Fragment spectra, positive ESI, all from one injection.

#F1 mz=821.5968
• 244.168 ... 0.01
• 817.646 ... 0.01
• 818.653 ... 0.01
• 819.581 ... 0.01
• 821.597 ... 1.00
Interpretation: Ion formula probably C42H86NaO13+. This ion alone may not settle the call. Eluted at 8.2 min.

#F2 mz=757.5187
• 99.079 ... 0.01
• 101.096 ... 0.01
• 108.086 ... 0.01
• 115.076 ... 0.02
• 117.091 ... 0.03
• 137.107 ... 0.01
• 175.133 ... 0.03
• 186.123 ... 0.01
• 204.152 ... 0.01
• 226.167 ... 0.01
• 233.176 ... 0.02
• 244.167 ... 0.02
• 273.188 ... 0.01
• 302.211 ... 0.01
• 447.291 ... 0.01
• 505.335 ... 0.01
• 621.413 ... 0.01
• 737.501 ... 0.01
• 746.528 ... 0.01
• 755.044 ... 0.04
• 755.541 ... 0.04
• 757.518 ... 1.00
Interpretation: By mass alone: 137.107 C8H13N2+, 117.091 C6H13O2+, 115.076 C6H11O2+, 101.096 C6H13O+. Formula: undetermined. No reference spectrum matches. Eluted at 8.2 min.

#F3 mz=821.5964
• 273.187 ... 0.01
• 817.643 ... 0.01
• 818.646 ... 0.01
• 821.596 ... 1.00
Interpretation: Ion formula probably C42H86NaO13+. This ion alone may not settle the call. Eluted at 8.2 min.
